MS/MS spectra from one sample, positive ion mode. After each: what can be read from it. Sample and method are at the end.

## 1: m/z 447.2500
(447.2501, 25)(precursor) (429.2402, 59)(C22H38O6P+) (336.2602, 8) (335.2578, 87)(C21H35O3+) (317.2472, 7)(C21H33O2+) (261.2211, 35)(C18H29O+) (243.2111, 15)(C18H27+) (187.0369, 13)(C4H12O6P+) (169.0260, 71)(C4H10O5P+) (159.1171, 5)(C12H15+) (149.1328, 6)(C11H17+) (147.1170, 7)(C11H15+) (135.1167, 10)(C10H15+) (133.1013, 8)(C10H13+) (131.0855, 7)(C10H11+) (123.1170, 5)(C9H15+) (121.1016, 10)(C9H13+) (119.0858, 5)(C9H11+) (113.0001, 100)(CH6O4P+) (109.1017, 13)(C8H13+) (107.0861, 12)(C8H11+) (105.0702, 10)(C8H9+) (95.0860, 22)(C7H11+) (93.0704, 24)(C7H9+) (91.0547, 8)(C7H7+) (81.0705, 29)(C6H9+) (79.0548, 18)(C6H7+) (69.0706, 6)(C5H9+) (67.0549, 26)(C5H7+) (57.0342, 7)(C3H5O+) (55.0550, 8)(C4H7+)
-> Likely formula C22H39O7P ([M+H]+, ion C22H40O7P+). Class: Glycerophospholipids. Confidence 0.89. Elutes at 864 s.
Chance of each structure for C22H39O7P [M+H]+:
- CCC=CCC=CCC=CCCCCCCCC(=O)OCC(O)COP(=O)(O)OC (in silico) (0.14)
- CCC=CCC=CCC=CCCCCCCCC(=O)OC(CO)COP(=O)(O)OC (in silico) (0.04)
- not listed (0.82)

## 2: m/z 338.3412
(338.3409, 100)(precursor) (321.3148, 6)(C22H41O+) (320.3028, 7) (298.3107, 18)(C19H40NO+) (163.1487, 6)(C12H19+) (135.1168, 5)(C10H15+) (114.0910, 4)(C6H12NO+) (111.1173, 6)(C8H15+) (109.1014, 8)(C8H13+) (109.0746, 4) (101.0596, 7) (97.1018, 19)(C7H13+) (97.0658, 5)(C6H9O+) (95.0860, 8)(C7H11+) (93.0703, 8)(C7H9+) (83.0861, 20)(C6H11+) (81.0705, 11)(C6H9+) (71.0862, 5)(C5H11+) (69.0705, 21)(C5H9+) (57.0706, 23)(C4H9+) (55.0550, 20)(C4H7+)
-> Likely formula C22H43NO ([M+H]+, ion C22H44NO+). Confidence 0.78. Elutes at 890 s.

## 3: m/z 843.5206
(843.5267, 100)(precursor) (793.0047, 7) (565.2885, 7)(C26H45O13+) (519.2916, 24)(C24H43N2O10+) (371.1307, 7)(C12H23N2O11+) (347.2200, 8) (311.7427, 6) (171.0743, 5) (131.9451, 7) (76.0089, 5)
-> [M+H]+ of C43H74N2O14; best candidate, uncertain: Spiramycin, COC1C(O)CC(=O)OC(C)CC=CC=CC(OC2CCC(N(C)C)C(C)O2)C(C)CC(CC=O)C1OC1OC(C)C(OC2CC(C)(O)C(O)C(C)O2)C(N(C)C)C1O. Confidence 0.62. Elutes at 891 s.
Chance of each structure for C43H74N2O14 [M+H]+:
- Spiramycin, COC1C(O)CC(=O)OC(C)CC=CC=CC(OC2CCC(N(C)C)C(C)O2)C(C)CC(CC=O)C1OC1OC(C)C(OC2CC(C)(O)C(O)C(C)O2)C(N(C)C)C1O (0.62)
- not listed (0.38)

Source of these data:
Run type: pooled QC
Project: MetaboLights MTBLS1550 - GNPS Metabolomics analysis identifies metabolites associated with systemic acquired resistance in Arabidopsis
Tags: GNPS Metabolomics MetaboLights
